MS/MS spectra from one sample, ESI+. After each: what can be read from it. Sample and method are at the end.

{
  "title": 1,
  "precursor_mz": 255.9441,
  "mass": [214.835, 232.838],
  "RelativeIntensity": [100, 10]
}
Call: Likely inorganic or metal-containing ion. (p = 0.65). Collision energy 35.

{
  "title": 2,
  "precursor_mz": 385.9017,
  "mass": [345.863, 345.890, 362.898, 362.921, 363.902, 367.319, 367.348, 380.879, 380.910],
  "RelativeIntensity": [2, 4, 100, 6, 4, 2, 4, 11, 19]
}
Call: Likely inorganic or metal-containing ion. (p = 0.65). Collision energy 35.

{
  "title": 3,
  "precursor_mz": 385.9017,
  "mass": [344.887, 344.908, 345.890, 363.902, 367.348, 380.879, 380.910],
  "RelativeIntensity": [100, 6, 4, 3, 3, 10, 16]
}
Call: Likely inorganic or metal-containing ion. (p = 0.65). Collision energy 35.

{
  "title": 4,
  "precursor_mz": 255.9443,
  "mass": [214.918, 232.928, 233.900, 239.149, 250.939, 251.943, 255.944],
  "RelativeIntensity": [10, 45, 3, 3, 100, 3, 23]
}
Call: Likely inorganic or metal-containing ion. (p = 0.80). Collision energy 35.

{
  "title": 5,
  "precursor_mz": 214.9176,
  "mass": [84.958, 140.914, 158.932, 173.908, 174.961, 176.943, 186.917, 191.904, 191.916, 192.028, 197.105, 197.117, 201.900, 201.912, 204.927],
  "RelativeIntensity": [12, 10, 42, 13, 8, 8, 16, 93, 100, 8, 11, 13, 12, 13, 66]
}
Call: Likely inorganic or metal-containing ion. (p = 0.80). Collision energy 35.

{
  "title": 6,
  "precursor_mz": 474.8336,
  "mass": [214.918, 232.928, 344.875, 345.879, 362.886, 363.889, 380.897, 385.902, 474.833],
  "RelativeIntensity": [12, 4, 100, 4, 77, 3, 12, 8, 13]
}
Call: Likely inorganic or metal-containing ion. (p = 0.80). Collision energy 35.

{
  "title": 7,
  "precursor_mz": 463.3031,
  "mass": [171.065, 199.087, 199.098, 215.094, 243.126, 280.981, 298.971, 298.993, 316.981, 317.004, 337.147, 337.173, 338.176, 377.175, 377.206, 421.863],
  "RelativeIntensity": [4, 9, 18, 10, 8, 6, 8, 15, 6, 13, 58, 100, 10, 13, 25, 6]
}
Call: The ion is C25H44NaO6+. This ion alone may not settle the call. Some main peaks are unassigned, so the spectrum may be mixed. Collision energy 35.

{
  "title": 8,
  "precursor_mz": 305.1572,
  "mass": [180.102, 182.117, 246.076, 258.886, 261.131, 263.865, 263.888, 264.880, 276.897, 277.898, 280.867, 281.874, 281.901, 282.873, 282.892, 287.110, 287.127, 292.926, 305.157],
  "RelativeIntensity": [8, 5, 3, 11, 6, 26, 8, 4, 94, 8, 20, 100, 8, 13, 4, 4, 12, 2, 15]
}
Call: Tentative composition C12H26NaO7+. Some main peaks are unassigned, so the spectrum may be mixed. Collision energy 35.
